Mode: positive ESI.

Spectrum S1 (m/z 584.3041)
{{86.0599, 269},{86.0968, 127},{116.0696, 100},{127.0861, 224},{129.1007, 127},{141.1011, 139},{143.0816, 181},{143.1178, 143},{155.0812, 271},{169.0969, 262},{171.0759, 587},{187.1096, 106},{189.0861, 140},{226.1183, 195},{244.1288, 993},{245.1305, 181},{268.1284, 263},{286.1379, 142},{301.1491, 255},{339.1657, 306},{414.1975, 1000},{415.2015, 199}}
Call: Ion formula probably C25H42N7O9+. Confidence 0.64. tR 2.3 min.
Fragment ions: 86.0599 = C4H8NO+ | 86.0968 = C5H12N+ | 127.0861 = C6H11N2O+ | 143.0816 = C6H11N2O2+ | 143.1178 = C7H15N2O+ | 155.0812 = C7H11N2O2+ | 169.0969 = C8H13N2O2+ | 171.0759 = C7H11N2O3+ | 187.1096 = C11H13N3+• | 189.0861 = C7H13N2O4+ | 226.1183 = C10H16N3O3+ | 244.1288 = C10H18N3O4+ | 268.1284 = C12H18N3O4+ | 414.1975 = C17H28N5O7+

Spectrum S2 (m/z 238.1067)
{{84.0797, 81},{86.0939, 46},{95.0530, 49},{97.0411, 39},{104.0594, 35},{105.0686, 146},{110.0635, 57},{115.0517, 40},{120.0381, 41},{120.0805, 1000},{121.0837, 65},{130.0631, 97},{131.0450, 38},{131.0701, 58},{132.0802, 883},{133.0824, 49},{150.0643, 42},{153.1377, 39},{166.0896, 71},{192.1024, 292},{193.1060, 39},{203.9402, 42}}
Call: Likely formula C12H15NO4 ([M+H]+, ion C12H16NO4+). This scan alone may not settle the call. Confidence 0.76. tR 2.1 min.
Structure candidates for C12H15NO4 [M+H]+, most likely first: 2-[(2-methoxyacetyl)amino]-3-phenylpropanoic acid, COCC(=O)NC(Cc1ccccc1)C(=O)O 14% | none of these 86%
Fragment ions: 120.0805 = C8H10N+ | 131.0701 = C6H11O3+ | 132.0802 = C9H10N+ | 192.1024 = C11H14NO2+ (loss of CH2O2)

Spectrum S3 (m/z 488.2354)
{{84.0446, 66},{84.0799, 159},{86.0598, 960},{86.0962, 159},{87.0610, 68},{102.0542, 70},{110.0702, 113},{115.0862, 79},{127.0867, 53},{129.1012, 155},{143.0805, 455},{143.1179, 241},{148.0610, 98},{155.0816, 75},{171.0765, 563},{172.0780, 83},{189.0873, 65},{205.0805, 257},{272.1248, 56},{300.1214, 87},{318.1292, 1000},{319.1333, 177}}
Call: Likely formula C20H33N5O9 ([M+H]+, ion C20H34N5O9+). Confidence 0.76. tR 2.3 min.
Structure candidates for C20H33N5O9 [M+H]+, most likely first: CC(C)CC(NC(=O)CN)C(=O)N1CC(O)CC1C(=O)NCC(=O)NC(CCC(=O)O)C(=O)O 25% | CCC(C)C(NC(=O)CN)C(=O)N1CC(O)CC1C(=O)NCC(=O)NC(CCC(=O)O)C(=O)O (in silico) 3% | none of these 72%
Fragment ions: 84.0446 = C4H6NO+ | 84.0799 = C5H10N+ | 86.0598 = C4H8NO+ | 86.0962 = C5H12N+ | 102.0542 = C4H8NO2+ | 115.0862 = C5H11N2O+ | 127.0867 = C6H11N2O+ | 143.1179 = C7H15N2O+ | 155.0816 = C7H11N2O2+ | 171.0765 = C7H11N2O3+ | 189.0873 = C7H13N2O4+ | 272.1248 = C11H18N3O5+ | 300.1214 = C17H18NO4+ | 318.1292 = C12H20N3O7+

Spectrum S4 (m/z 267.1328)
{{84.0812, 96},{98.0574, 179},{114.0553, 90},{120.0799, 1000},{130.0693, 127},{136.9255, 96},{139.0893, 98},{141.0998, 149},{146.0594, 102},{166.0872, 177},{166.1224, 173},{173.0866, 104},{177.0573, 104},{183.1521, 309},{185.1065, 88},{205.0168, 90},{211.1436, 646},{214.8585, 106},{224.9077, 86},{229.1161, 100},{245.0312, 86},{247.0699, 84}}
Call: Likely formula C13H18N2O4 ([M+H]+, ion C13H19N2O4+). Likely class: Carboxylic acids and derivatives. This scan alone may not settle the call. Confidence 0.77. tR 2.0 min.
Fragment ions: 84.0812 = C5H10N+ | 114.0553 = C5H8NO2+ | 120.0799 = C8H10N+ | 146.0594 = C9H8NO+ | 166.0872 = C9H12NO2+ | 166.1224 = C10H16NO+ | 177.0573 = C13H7N+• | 185.1065 = C12H13N2+ (loss of CH6O4) | 211.1436 = C11H19N2O2+ (loss of C2O2)

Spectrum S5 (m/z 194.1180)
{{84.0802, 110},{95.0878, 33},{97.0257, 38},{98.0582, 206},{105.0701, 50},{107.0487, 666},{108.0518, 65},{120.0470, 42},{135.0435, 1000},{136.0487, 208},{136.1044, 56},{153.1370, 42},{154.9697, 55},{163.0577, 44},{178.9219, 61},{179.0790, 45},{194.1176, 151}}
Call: The ion is C11H16NO2+. This scan alone may not settle the call. Confidence 0.97. tR 2.2 min.
Structure candidates for C11H16NO2 [M]+, most likely first: (4-carboxyphenyl)methyl-trimethylazanium, C[N+](C)(C)Cc1ccc(C(=O)O)cc1 30% | none of these 70%
Fragment ions: 84.0802 = C5H10N+ | 105.0701 = C8H9+ (loss of C3H7NO2) | 107.0487 = C7H7O+ (loss of C4H9NO) | 135.0435 = C8H7O2+ (loss of C3H9N) | 194.1176 = precursor

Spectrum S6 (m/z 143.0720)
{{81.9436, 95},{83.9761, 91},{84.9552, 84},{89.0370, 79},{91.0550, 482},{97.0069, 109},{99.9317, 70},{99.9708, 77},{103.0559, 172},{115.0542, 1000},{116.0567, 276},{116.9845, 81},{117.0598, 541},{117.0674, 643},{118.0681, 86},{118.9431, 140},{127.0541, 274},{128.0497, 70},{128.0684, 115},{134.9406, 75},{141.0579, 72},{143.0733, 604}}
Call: By mass alone: 128.0497 C9H6N+, 127.0541 C10H7+, 115.0542 C9H7+, 91.0550 C7H7+. tR 2.0 min.

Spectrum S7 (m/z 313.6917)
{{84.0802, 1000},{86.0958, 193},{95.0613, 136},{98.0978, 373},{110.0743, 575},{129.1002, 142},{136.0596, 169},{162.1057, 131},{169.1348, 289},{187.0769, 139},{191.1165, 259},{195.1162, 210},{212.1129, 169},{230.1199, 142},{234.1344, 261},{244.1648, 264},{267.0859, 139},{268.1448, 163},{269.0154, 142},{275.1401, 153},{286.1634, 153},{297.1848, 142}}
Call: By mass alone: 95.0613 C5H7N2+, 86.0958 C5H12N+, 84.0802 C5H10N+. tR 2.2 min.

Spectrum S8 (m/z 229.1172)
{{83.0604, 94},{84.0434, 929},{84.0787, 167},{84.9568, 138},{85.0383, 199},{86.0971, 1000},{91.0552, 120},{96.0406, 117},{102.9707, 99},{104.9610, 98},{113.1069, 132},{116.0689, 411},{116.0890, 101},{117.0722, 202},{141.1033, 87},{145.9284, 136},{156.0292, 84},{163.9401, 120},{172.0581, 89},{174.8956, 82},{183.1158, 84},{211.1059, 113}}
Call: The ion is C10H17N2O4+. This scan alone may not settle the call. tR 2.2 min.

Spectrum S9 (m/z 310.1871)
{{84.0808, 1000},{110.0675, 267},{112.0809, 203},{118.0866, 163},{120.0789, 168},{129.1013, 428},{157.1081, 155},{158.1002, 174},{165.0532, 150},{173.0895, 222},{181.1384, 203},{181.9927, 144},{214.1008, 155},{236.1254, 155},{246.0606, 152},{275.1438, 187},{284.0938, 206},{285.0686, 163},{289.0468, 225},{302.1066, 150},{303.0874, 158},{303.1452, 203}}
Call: By mass alone: 157.1081 C6H13N4O+, 118.0866 C5H12NO2+, 84.0808 C5H10N+. tR 2.2 min.

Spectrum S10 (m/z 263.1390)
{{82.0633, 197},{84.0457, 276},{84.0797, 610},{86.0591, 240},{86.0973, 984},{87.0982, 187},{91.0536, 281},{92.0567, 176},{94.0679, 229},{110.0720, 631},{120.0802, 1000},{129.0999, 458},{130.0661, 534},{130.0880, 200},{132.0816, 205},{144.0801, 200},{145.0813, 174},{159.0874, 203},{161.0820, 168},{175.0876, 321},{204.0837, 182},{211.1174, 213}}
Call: Ion formula probably C14H19N2O3+. tR 2.3 min.

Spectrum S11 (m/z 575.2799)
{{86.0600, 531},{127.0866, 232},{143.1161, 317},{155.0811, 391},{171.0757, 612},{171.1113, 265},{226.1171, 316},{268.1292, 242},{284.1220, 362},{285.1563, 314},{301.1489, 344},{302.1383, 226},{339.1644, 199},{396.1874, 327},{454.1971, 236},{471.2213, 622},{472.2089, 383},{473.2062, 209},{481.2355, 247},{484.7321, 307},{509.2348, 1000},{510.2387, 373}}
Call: Ion formula probably C25H40N6NaO8+. This ion alone may not settle the call. Confidence 0.71. tR 2.3 min.
Fragment ions: 86.0600 = C4H8NO+ | 127.0866 = C6H11N2O+ | 155.0811 = C7H11N2O2+ | 171.0757 = C7H11N2O3+ | 284.1220 = C10H19N3NaO5+ | 472.2089 = C24H30N3O7+ | 481.2355 = C19H34N6NaO7+ (loss of C6H6O)

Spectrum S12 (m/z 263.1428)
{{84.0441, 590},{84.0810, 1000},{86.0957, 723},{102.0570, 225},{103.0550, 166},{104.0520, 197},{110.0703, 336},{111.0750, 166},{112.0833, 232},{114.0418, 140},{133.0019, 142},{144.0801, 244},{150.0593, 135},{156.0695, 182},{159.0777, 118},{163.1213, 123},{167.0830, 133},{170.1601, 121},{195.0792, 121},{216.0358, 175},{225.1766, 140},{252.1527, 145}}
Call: Tentatively Leu-met, CSCCC(NC(=O)C(N)CC(C)C)C(=O)O or a related isomer (C11H22N2O3S, [M+H]+). Likely class: Carboxylic acids and derivatives. This scan alone may not settle the call. Confidence 0.54. tR 2.2 min.
Fragment ions: 84.0441 = C4H6NO+ | 84.0810 = C5H10N+ | 86.0957 = C5H12N+ | 103.0550 = C8H7+ | 104.0520 = C4H10NS+ | 144.0801 = C10H10N+ | 150.0593 = C5H12NO2S+ | 195.0792 = C6H15N2O3S+ (loss of C5H8)

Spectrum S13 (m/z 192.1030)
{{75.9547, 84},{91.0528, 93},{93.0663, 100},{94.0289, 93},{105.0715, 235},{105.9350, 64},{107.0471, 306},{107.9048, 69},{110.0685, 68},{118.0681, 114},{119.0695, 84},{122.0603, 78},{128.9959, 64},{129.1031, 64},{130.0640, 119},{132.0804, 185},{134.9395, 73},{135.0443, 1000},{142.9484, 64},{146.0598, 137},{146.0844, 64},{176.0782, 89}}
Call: The ion is C11H14NO2+. This scan alone may not settle the call. Confidence 0.97. tR 2.1 min.
Fragment ions: 94.0289 = C5H4NO+ (loss of C6H10O) | 122.0603 = C7H8NO+ (loss of C4H6O) | 132.0804 = C9H10N+ (loss of C2H4O2) | 135.0443 = C8H7O2+ (loss of C3H7N) | 146.0598 = C9H8NO+ (loss of C2H6O)

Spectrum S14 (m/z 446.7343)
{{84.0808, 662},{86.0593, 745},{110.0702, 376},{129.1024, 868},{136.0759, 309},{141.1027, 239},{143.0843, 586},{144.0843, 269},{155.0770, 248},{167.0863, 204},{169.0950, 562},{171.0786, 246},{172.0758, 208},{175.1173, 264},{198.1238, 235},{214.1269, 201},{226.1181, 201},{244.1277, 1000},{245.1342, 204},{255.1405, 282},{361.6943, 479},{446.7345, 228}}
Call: By mass alone: 141.1027 C7H13N2O+, 136.0759 C8H10NO+, 129.1024 C6H13N2O+, 86.0593 C4H8NO+, 84.0808 C5H10N+. tR 2.2 min.

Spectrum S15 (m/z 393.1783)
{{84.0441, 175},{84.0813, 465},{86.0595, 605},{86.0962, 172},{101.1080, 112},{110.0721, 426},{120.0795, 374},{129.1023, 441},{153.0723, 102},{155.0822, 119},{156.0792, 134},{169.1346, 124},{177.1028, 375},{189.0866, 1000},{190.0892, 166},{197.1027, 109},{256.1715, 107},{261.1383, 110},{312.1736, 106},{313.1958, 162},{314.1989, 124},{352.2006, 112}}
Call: Ion formula probably C21H26N2NaO4+. This scan alone may not settle the call. Confidence 0.72. tR 2.2 min.
Fragment ions: 84.0441 = C4H6NO+ | 84.0813 = C5H10N+ | 86.0595 = C4H8NO+ | 86.0962 = C5H12N+ | 101.1080 = C5H13N2+ | 129.1023 = C6H13N2O+ | 156.0792 = C9H11NNa+ | 177.1028 = C10H13N2O+ | 189.0866 = C7H13N2O4+ | 261.1383 = C18H17N2+ | 314.1989 = C19H26N2O2+•

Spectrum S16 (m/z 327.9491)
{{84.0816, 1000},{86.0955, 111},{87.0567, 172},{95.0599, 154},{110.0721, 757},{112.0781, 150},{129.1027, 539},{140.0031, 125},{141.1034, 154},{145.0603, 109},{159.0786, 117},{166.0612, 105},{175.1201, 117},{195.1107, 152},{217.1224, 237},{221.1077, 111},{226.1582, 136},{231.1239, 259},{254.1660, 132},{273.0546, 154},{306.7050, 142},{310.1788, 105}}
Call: By mass alone: 95.0599 C5H7N2+, 86.0955 C5H12N+, 84.0816 C5H10N+. tR 2.2 min.

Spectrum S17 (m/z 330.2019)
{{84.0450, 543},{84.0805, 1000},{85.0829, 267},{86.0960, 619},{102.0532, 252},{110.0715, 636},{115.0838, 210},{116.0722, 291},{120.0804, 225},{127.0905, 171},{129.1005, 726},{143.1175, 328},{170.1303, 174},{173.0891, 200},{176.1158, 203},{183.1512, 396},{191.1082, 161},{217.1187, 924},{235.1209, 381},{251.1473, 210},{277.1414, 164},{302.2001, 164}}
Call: Ion formula probably C15H28N3O5+. This scan alone may not settle the call. Confidence 0.75. tR 2.2 min.
Structure candidates for C15H27N3O5 [M+H]+, most likely first: Leu-Pro-Thr, CC(C)CC(N)C(=O)N1CCCC1C(=O)NC(C(=O)O)C(C)O 16% | Ile-Pro-Thr, CCC(C)C(N)C(=O)N1CCCC1C(=O)NC(C(=O)O)C(C)O 8% | none of these 76%
Fragment ions: 84.0450 = C4H6NO+ | 84.0805 = C5H10N+ | 86.0960 = C5H12N+ | 110.0715 = C5H8N3+ | 120.0804 = C8H10N+ | 143.1175 = C7H15N2O+ | 217.1187 = C9H17N2O4+ | 235.1209 = C13H17NO3+•

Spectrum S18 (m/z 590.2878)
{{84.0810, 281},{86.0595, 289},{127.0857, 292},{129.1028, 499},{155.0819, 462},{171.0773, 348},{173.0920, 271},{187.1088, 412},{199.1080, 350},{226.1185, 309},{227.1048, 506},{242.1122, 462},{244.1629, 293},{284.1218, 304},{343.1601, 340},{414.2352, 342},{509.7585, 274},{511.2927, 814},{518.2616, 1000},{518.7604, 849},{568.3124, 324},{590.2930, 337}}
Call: By mass alone: 173.0920 C7H13N2O3+, 129.1028 C6H13N2O+, 86.0595 C4H8NO+, 84.0810 C5H10N+. tR 2.3 min.

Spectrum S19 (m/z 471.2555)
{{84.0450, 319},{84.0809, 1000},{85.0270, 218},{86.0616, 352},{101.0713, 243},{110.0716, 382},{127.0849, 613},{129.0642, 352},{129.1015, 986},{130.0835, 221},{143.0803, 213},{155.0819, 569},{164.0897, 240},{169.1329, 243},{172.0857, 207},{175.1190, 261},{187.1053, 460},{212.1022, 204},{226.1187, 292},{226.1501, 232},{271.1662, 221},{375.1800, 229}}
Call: By mass alone: 101.0713 C4H9N2O+, 84.0809 C5H10N+, 84.0450 C4H6NO+. tR 2.2 min.

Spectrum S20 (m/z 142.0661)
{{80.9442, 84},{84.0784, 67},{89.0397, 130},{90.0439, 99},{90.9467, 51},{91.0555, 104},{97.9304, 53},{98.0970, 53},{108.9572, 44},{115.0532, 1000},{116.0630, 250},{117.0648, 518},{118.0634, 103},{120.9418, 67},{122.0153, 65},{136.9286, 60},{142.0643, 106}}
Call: Ion formula probably C10H8N+. This scan alone may not settle the call. tR 2.0 min.

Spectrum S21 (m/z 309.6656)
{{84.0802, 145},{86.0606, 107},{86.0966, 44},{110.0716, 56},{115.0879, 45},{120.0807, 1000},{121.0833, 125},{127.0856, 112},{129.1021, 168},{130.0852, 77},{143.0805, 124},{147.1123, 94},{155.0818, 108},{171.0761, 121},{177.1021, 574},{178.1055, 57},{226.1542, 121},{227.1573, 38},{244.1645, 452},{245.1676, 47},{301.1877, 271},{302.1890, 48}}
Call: By mass alone: 86.0606 C4H8NO+, 84.0802 C5H10N+. tR 2.3 min.

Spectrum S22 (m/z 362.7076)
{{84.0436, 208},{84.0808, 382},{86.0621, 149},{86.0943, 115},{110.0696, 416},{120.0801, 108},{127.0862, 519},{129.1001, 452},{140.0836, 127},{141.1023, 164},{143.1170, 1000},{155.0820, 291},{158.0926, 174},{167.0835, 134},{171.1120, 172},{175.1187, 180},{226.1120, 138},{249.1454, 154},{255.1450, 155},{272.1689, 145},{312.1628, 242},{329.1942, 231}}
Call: By mass alone: 120.0801 C8H10N+, 84.0808 C5H10N+, 84.0436 C4H6NO+. tR 2.2 min.

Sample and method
MS platform: maXis
Medium: fecal culture medium with bile salts
Strain: Lactobacillus gasseri EX336960VC01
Extract: methanol
Run type: medium control
Time: 72 h anaerobic incubation
Method: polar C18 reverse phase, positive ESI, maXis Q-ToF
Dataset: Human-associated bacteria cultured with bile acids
